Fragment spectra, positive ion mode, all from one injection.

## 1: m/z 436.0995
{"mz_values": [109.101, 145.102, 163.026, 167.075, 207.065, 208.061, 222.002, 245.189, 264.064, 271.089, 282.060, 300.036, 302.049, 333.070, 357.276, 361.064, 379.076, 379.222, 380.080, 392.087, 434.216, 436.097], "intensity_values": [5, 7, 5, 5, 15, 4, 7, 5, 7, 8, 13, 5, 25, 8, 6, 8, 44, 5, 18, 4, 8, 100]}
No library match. Candidate ion formulas, none certain: C19H22N3O5S2+ 0.09. Precursor loses C2H5NO2 to 361.064. Fragments with one fitting formula: 109.101 C8H13+. tR 4.8 min.

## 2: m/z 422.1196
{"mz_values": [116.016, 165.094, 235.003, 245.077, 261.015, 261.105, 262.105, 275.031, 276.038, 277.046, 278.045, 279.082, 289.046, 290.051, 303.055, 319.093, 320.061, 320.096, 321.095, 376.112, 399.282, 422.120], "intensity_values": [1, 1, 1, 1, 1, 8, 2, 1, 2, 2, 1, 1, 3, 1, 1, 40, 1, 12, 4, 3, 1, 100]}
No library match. Candidate ion formulas, none certain: C19H24N3O4S2+ 0.59; C15H24N3O9S+ 0.23. If right, neutral C19H23N3O4S2, [M+H]+. If C19H24N3O4S2+: assigned ions: 376.112 C18H22N3O2S2+, 321.095 C17H21O2S2+, 319.093 C16H19N2OS2+, 289.046 C14H13N2OS2+, 277.046 C13H13N2OS2+. tR 4.9 min.

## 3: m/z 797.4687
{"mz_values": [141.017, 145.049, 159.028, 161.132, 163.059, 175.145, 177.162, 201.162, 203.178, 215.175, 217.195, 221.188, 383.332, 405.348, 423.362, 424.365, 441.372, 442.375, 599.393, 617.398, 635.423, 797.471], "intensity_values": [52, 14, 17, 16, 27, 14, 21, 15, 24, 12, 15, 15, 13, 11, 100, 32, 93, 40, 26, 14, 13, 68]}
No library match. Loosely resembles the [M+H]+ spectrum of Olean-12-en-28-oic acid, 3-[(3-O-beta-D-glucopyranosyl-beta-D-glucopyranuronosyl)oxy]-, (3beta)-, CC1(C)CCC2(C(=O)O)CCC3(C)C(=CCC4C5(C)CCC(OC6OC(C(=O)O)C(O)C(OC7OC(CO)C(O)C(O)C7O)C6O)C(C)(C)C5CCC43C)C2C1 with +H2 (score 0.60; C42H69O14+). Formula: undetermined. Precursor loses C6H12O6 to 617.398. tR 4.9 min.

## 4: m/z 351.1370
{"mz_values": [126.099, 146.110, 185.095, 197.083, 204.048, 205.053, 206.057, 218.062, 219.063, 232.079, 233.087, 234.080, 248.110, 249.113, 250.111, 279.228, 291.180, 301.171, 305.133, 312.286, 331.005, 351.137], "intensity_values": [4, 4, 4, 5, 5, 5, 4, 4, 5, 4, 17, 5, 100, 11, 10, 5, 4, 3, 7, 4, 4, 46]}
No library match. Candidate ion formulas, none certain: C17H23N2O4S+ 0.46. tR 4.9 min.

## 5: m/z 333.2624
{"mz_values": [79.055, 81.066, 83.081, 84.087, 99.075, 113.096, 137.128, 147.114, 149.098, 164.919, 178.041, 181.114, 183.140, 184.136, 188.135, 201.155, 217.143, 231.118, 279.231, 280.230, 297.239, 331.205], "intensity_values": [5, 5, 6, 6, 5, 6, 9, 7, 6, 5, 8, 9, 15, 6, 7, 7, 6, 6, 100, 9, 38, 10], "annotation": ["C6H7+", "", "", "", "", "C7H13O+", "", "C11H15+", "", "", "", "", "", "", "", "", "C11H21O4+", "", "C18H31O2+ (3 H2O lost)", "", "C18H33O3+ (2 H2O lost)", ""]}
C18H37O5+; most likely C18H36O5 as [M+H]+. No structure assigned. Class: Fatty Acyls. tR 4.9 min.
Candidates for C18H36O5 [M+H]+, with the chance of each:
  9,10,12-trihydroxyoctadecanoic acid, CCCCCCC(O)CC(O)C(O)CCCCCCCC(=O)O (0.07)
  Isophloionolic acid, O=C(O)CCCCCCCC(O)C(O)CCCCCCCCO (0.04)
  not listed (0.89)

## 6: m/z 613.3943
{"mz_values": [133.097, 141.017, 147.117, 177.110, 191.188, 201.163, 203.176, 213.162, 215.177, 255.207, 301.151, 365.320, 366.325, 381.313, 383.330, 384.333, 401.339, 402.341, 420.352, 559.361, 560.350, 577.376], "intensity_values": [5, 10, 7, 6, 6, 7, 5, 5, 6, 7, 8, 22, 10, 6, 100, 29, 34, 9, 5, 12, 7, 10], "annotation": ["", "C6H5O4+", "", "C8H17O4+", "", "C15H21+", "", "C16H21+", "C16H23+", "C19H27+", "", "", "", "", "C27H43O+", "", "C27H45O2+", "", "", "C33H51O7+ (3 H2O lost)", "", ""]}
Tentatively cholestane-3,7,12,25-tetrol-3-glucuronide, CC(CCCC(C)(C)O)C1CCC2C3C(O)CC4CC(OC5OC(C(=O)O)C(O)C(O)C5O)CCC4(C)C3CC(O)C12C or a related isomer (C33H56O10, [M+H]+). Class: Steroids and steroid derivatives. tR 4.8 min.
Candidates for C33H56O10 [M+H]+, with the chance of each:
  cholestane-3,7,12,25-tetrol-3-glucuronide, CC(CCCC(C)(C)O)C1CCC2C3C(O)CC4CC(OC5OC(C(=O)O)C(O)C(O)C5O)CCC4(C)C3CC(O)C12C (0.19)
  not listed (0.81)

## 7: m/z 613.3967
{"mz_values": [99.080, 121.098, 133.084, 161.133, 163.147, 201.163, 202.088, 215.177, 217.193, 229.199, 255.214, 365.319, 366.323, 383.331, 383.889, 384.337, 399.323, 401.339, 402.347, 419.357, 559.361, 611.262], "intensity_values": [6, 6, 5, 5, 6, 5, 5, 12, 6, 8, 8, 43, 19, 100, 5, 34, 5, 31, 10, 6, 10, 6], "annotation": ["C6H11O+", "", "C6H13O3+", "", "C12H19+", "C15H21+", "", "C16H23+", "C16H25+", "", "", "", "", "C27H43O+", "", "", "C27H43O2+", "C27H45O2+", "", "", "C33H51O7+ (3 H2O lost)", ""]}
C33H57O10+; most likely C33H56O10 as [M+H]+. No structure assigned. tR 4.8 min.
Candidates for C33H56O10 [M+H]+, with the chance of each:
  cholestane-3,7,12,25-tetrol-3-glucuronide, CC(CCCC(C)(C)O)C1CCC2C3C(O)CC4CC(OC5OC(C(=O)O)C(O)C(O)C5O)CCC4(C)C3CC(O)C12C (0.18)
  not listed (0.82)

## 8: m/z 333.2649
{"mz_values": [81.069, 95.084, 109.105, 113.096, 123.118, 127.110, 129.095, 135.116, 169.121, 171.133, 173.116, 183.134, 187.138, 200.117, 201.145, 217.145, 233.221, 261.225, 279.231, 280.232, 297.244, 331.204], "intensity_values": [16, 20, 13, 18, 15, 8, 8, 9, 18, 11, 19, 20, 11, 8, 15, 13, 9, 9, 100, 34, 15, 20], "annotation": ["C6H9+", "C7H11+", "", "C7H13O+", "", "C8H15O+", "", "C10H15+", "C10H17O2+", "", "C9H17O3+", "", "", "", "C11H21O3+", "", "", "", "C18H31O2+ (3 H2O lost)", "", "", ""]}
C18H37O5+; most likely C18H36O5 as [M+H]+. No structure assigned. This scan alone may not settle the call. tR 4.9 min.

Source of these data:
Source: Homo sapiens
Instrument: maXis
Study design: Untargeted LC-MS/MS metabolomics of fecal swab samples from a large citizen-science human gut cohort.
Material: feces
Extract: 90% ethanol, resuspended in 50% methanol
Clinical group: unhealthy (not otherwise specified)
Study: AmericanGut3K dataset
